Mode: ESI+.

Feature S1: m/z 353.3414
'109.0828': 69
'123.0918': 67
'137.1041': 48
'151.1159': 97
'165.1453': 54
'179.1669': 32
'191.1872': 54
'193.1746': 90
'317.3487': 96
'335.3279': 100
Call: Best ion formula, uncertain: C23H45O2+. Much of the strong signal is not assigned to this ion. Retention time: 1425 s.

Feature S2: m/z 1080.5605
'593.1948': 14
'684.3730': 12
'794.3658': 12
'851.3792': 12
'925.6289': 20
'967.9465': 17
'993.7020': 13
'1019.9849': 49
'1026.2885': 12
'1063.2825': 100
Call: Best ion formula, uncertain: C51H86NO23+. Much of the strong signal is not assigned to this ion. Retention time: 1427 s.

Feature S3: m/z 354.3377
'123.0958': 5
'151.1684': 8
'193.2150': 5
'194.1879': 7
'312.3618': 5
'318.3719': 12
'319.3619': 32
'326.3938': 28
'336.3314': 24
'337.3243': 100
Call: Composition C22H44NO2+; not identified further. This scan alone may not settle the call. Much of the strong signal is not assigned to this ion. Retention time: 1421 s.

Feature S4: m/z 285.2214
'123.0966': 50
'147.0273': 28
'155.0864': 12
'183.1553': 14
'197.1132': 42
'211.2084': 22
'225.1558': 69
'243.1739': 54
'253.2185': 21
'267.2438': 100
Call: Composition C20H29O+; not identified further. This scan alone may not settle the call. Much of the strong signal is not assigned to this ion. Retention time: 1428 s.

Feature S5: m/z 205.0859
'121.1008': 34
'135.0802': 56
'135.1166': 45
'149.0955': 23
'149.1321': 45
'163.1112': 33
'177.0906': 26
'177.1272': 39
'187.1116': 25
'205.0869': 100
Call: Composition C12H13O3+; not identified further. Retention time: 1450 s.

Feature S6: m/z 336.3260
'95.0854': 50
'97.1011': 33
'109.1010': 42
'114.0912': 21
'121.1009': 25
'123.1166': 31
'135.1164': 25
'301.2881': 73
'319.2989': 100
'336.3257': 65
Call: A weak lead: FA 22:2 amide, C22H41NO, [M+H]+. Retention time: 1451 s.
Peak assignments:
- 95.0854 C7H11+
- 97.1011 C7H13+
- 109.1010 C8H13+
- 114.0912 C6H12NO+
- 121.1009 C9H13+
- 123.1166 C9H15+
- 135.1164 C10H15+
- 301.2881 C22H37+ (loss of H2O + NH3)
- 319.2989 C22H39O+ (loss of NH3)
- 336.3257 C22H42NO+ (precursor)

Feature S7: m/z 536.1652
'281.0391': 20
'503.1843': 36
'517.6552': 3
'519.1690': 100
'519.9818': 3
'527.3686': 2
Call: Reads as siloxane background ion. This scan alone may not settle the call. Retention time: 1436 s.

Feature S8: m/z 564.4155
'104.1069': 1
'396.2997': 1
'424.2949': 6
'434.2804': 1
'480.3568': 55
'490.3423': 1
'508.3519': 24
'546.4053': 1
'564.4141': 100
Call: Best ion formula, uncertain: C35H54N3O3+. Retention time: 1432 s.
Peak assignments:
- 424.2949 C26H38N3O2+
- 480.3568 C30H46N3O2+ (loss of C5H8O)
- 508.3519 C31H46N3O3+ (loss of C4H8)
- 564.4141 C35H54N3O3+ (precursor)

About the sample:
Source: Homo sapiens
Mass spectrometer: LTQ Orbitrap Velos
This injection: time: 48 h; treatment: icMERS-CoV infection; material: primary lung fibroblasts; method: lipidomics LC-MS/MS, HSST3 column, positive mode
Project: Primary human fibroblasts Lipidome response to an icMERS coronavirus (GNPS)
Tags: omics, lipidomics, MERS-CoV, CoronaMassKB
